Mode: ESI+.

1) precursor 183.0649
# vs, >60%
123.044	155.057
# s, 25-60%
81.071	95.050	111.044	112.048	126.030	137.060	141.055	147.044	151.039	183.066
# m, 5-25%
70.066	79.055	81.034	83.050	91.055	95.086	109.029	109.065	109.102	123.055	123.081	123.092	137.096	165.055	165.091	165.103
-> Precursor loses CH4O to 151.039, C2H2O to 141.055, CH2O2 to 137.060, C2H4O2 to 123.044. Small ions: 141.055 C7H9O3+, 123.081 C8H11O+, 123.055 C6H7N2O+, 123.044 C7H7O2+, 111.044 C6H7O2+, 109.065 C7H9O+, 109.029 C6H5O2+, 95.086 C7H11+, 95.050 C6H7O+, 91.055 C7H7+, 83.050 C5H7O+, 81.071 C6H9+, 81.034 C5H5O+, 79.055 C6H7+. Often a marker: 91.055 (benzyl or tropylium); isomers are possible. Elutes at 288 s.

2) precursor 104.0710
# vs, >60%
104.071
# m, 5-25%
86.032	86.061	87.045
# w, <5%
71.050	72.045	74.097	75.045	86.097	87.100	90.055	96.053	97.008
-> C4H10NO2+; most likely C4H9NO2 as [M+H]+. No structure assigned. Elutes at 289 s.

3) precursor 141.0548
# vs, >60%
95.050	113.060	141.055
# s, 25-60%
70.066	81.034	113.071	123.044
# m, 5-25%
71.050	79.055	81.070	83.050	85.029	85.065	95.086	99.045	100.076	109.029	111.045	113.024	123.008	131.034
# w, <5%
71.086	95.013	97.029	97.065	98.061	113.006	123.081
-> Precursor loses H2O to 123.044, CO to 113.060, CH2O2 to 95.050, C2H4O2 to 81.034. Small ions: 123.044 C7H7O2+, 113.060 C6H9O2+, 113.024 C5H5O3+, 111.045 C6H7O2+, 109.029 C6H5O2+, 99.045 C5H7O2+, 97.065 C6H9O+, 97.029 C5H5O2+, 95.050 C6H7O+, 95.013 C5H3O2+, 85.065 C5H9O+, 85.029 C4H5O2+, 83.050 C5H7O+, 81.070 C6H9+, 81.034 C5H5O+, 79.055 C6H7+. Elutes at 291 s.

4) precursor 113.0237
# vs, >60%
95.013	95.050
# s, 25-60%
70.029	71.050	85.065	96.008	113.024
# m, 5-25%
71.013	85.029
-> C5H5O3+; most likely C5H4O3 as [M+H]+. No structure assigned. Elutes at 292 s.

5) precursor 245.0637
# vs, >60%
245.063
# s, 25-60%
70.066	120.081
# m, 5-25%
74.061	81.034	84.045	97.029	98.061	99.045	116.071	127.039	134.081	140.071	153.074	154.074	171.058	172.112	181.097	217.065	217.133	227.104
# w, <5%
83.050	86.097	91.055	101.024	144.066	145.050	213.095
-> Small ions: 140.071 C7H10NO2+, 101.024 C4H5O3+, 99.045 C5H7O2+, 98.061 C5H8NO+, 84.045 C4H6NO+, 81.034 C5H5O+. Often a marker: 84.045 (glutamate or glutamine fragment); isomers are possible. Elutes at 293 s.

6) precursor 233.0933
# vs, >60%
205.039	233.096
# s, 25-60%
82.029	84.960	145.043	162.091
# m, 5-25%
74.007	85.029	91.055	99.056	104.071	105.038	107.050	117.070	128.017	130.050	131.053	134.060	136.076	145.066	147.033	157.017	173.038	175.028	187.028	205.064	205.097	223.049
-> Small ions: 162.091 C10H12NO+, 136.076 C8H10NO+, 134.060 C8H8NO+, 117.070 C9H9+, 107.050 C7H7O+, 99.056 C4H7N2O+, 91.055 C7H7+, 85.029 C4H5O2+, 82.029 C4H4NO+. Elutes at 293 s.

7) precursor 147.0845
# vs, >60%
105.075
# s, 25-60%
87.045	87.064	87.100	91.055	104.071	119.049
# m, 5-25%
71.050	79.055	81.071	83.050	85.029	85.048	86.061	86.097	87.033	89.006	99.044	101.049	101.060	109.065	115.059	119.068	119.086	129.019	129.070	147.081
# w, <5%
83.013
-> Composition C6H12NO3+; not identified further. What was isolated is the M+1 isotope of that ion. Elutes at 294 s.

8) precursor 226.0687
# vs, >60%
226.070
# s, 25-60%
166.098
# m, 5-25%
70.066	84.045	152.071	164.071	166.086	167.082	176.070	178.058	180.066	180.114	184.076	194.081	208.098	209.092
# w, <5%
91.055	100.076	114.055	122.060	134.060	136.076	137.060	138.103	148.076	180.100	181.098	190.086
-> Composition C8H13NNaO5+; not identified further. This ion alone may not settle the call. Elutes at 297 s.

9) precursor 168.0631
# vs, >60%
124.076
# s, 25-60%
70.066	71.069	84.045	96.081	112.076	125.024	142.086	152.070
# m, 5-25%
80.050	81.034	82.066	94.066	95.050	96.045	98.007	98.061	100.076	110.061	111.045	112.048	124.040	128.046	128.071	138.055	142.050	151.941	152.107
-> Composition C6H11NNaO3+; not identified further. This ion alone may not settle the call. Elutes at 298 s.

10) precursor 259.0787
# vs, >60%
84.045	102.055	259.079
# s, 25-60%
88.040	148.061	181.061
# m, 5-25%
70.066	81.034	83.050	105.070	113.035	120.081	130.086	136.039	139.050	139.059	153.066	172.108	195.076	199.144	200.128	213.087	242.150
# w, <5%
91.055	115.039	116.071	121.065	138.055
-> Small ions: 153.066 C7H9N2O2+, 148.061 C5H10NO4+, 121.065 C8H9O+, 116.071 C5H10NO2+, 115.039 C5H7O3+, 113.035 C4H5N2O2+, 105.070 C8H9+, 102.055 C4H8NO2+, 91.055 C7H7+, 88.040 C3H6NO2+, 83.050 C5H7O+, 81.034 C5H5O+. Elutes at 298 s.

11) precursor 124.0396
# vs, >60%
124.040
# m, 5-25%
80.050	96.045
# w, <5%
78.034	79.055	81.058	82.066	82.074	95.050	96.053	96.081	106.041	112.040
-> C6H6NO2+; most likely C6H5NO2 as [M+H]+. No structure assigned. Class: Pyridines and derivatives. Elutes at 299 s.
Annotated peaks: 78.034: C5H4N+ (CH2O2 lost) | 80.050: C5H6N+ (CO2 lost) | 96.045: C5H6NO+ (CO lost) | 124.040: precursor
Ranked candidates for C6H5NO2 [M+H]+: nicotinic acid, O=C(O)c1cccnc1 (23%) | Isonicotinic acid, O=C(O)c1ccncc1 (5%) | none of these (72%)

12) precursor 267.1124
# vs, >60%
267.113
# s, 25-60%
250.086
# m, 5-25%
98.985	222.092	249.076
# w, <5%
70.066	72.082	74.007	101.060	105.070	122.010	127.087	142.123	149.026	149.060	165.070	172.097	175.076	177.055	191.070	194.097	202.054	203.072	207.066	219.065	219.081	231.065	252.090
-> Precursor loses NH3 to 250.086, CH3NO to 222.092. Small ions: 142.123 C8H16NO+, 127.087 C6H11N2O+, 105.070 C8H9+, 101.060 C5H9O2+. Elutes at 301 s.

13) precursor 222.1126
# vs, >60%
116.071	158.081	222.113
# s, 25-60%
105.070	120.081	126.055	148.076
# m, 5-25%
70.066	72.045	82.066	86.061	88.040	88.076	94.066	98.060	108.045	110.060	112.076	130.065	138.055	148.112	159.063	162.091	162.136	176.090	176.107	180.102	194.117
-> C12H16NO3+; most likely C12H15NO3 as [M+H]+. No structure assigned. Elutes at 301 s.
Annotated peaks: 70.066: C4H8N+ | 72.045: C3H6NO+ | 82.066: C5H8N+ | 86.061: C4H8NO+ | 88.040: C3H6NO2+ | 88.076: C4H10NO+ | 94.066: C6H8N+ | 98.060: C5H8NO+ | 105.070: C8H9+ | 108.045: C6H6NO+ | 110.060: C6H8NO+ | 112.076: C6H10NO+ | 116.071: C5H10NO2+ | 120.081: C8H10N+ | 126.055: C6H8NO2+ (C6H8O lost) | 130.065: C9H8N+ (C3H8O3 lost) | 138.055: C7H8NO2+ (C5H8O lost) | 148.076: C9H10NO+ (C3H6O2 lost) | 148.112: C10H14N+ (C2H2O3 lost) | 158.081: C7H12NO3+ (C5H4 lost) | 162.091: C10H12NO+ (C2H4O2 lost) | 176.107: C11H14NO+ (CH2O2 lost) | 180.102: C10H14NO2+ (C2H2O lost) | 222.113: precursor

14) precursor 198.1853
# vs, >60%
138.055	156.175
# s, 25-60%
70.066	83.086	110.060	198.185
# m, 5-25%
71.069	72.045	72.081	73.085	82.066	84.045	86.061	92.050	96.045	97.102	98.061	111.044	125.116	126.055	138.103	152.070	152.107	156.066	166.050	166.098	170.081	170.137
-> C12H24NO+; most likely C12H23NO as [M+H]+. No structure assigned. Elutes at 302 s.
Annotated peaks: 70.066: C4H8N+ | 72.045: C3H6NO+ | 72.081: C4H10N+ | 82.066: C5H8N+ | 83.086: C6H11+ | 84.045: C4H6NO+ | 86.061: C4H8NO+ | 97.102: C7H13+ | 98.061: C5H8NO+ | 156.175: C10H22N+ (C2H2O lost) | 198.185: precursor

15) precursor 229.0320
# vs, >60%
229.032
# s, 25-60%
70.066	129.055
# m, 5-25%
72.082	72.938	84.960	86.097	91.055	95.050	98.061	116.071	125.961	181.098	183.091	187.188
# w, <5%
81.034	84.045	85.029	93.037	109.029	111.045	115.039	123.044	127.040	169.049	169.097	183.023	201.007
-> Small ions: 129.055 C6H9O3+, 127.040 C6H7O3+, 115.039 C5H7O3+. Elutes at 303 s.

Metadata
Source given for the study: Streptomyces
MS platform: Q Exactive
Genotype: wild type
Extract: methanol
Study: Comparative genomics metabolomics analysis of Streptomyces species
